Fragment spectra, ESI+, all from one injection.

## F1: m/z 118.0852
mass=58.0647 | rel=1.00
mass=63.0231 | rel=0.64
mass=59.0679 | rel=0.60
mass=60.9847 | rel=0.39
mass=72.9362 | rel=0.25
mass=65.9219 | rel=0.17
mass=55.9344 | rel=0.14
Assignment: Ion formula C5H12NO2+; adduct and structure open. tR 10 s.

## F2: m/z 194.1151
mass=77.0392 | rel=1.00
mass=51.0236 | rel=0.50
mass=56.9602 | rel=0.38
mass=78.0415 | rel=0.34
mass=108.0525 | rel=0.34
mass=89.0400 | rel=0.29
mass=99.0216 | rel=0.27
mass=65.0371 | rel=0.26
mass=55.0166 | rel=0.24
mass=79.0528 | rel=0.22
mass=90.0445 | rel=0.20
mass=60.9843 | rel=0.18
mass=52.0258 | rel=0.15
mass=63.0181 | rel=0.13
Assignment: Tentative composition C11H16NO2+. (p = 0.76). tR 12 s.
Peak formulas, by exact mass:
  51.0236 C4H3+
  55.0166 C3H3O+
  65.0371 C5H5+
  77.0392 C6H5+
  79.0528 C6H7+

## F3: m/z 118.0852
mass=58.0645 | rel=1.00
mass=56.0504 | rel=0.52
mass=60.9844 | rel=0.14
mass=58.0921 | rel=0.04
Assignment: Ion formula C5H12NO2+; adduct and structure open. (p = 0.98). tR 16 s.
Peak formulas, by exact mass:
  56.0504 C3H6N+
  58.0645 C3H8N+

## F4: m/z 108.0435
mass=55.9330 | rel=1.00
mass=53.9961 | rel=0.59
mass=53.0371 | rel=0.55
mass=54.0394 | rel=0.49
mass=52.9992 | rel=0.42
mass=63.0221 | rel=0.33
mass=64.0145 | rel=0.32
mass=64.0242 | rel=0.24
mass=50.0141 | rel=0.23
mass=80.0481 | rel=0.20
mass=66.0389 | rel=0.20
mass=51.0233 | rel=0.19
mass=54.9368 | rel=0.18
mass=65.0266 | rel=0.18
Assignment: Ion formula C6H6NO+; adduct and structure open. A better scan would help confirm this. Some main peaks are unassigned, so the spectrum may be mixed. tR 27 s.

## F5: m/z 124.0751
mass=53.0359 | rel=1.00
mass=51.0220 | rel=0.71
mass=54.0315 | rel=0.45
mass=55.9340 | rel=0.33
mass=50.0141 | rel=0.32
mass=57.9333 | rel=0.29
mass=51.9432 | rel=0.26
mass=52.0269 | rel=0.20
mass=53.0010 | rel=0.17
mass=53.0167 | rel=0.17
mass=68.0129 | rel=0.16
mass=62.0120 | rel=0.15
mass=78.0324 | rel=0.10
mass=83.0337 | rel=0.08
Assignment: Ion formula C7H10NO+; adduct and structure open. A better scan would help confirm this. Some main peaks are unassigned, so the spectrum may be mixed. tR 36 s.

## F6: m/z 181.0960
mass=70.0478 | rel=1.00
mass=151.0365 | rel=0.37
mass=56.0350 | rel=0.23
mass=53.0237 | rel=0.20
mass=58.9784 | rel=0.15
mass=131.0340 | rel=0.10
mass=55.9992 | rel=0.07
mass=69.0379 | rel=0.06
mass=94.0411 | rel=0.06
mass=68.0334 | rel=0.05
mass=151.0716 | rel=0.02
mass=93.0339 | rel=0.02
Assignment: Tentative composition C9H13N2O2+. A better scan would help confirm this. Some main peaks are unassigned, so the spectrum may be mixed. tR 38 s.

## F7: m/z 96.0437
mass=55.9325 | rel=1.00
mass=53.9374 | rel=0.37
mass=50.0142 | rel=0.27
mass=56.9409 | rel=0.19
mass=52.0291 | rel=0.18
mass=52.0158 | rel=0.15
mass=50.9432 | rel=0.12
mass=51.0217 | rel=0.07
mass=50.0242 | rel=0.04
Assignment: Tentative composition C5H6NO+. Some main peaks are unassigned, so the spectrum may be mixed. tR 43 s.

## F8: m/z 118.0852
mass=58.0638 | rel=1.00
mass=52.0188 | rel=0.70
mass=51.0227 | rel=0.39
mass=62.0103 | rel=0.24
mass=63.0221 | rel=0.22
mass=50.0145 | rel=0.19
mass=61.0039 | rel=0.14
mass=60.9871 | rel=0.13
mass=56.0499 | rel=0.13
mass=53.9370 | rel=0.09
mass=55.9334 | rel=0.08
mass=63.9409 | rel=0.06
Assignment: Ion formula C5H12NO2+; adduct and structure open. Class: Carboxylic acids and derivatives. A better scan would help confirm this. (p = 0.98). tR 44 s.
Peak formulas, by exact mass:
  51.0227 C4H3+
  52.0188 C3H2N+
  56.0499 C3H6N+
  58.0638 C3H8N+

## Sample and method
Organism: Antarctic bacteria
MS platform: Agilent QTOF
Preparation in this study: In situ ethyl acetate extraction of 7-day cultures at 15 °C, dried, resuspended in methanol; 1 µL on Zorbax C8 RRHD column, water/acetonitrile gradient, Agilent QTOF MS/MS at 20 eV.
Medium: M2
Treatment: sodium nitroprusside (SNP)
Data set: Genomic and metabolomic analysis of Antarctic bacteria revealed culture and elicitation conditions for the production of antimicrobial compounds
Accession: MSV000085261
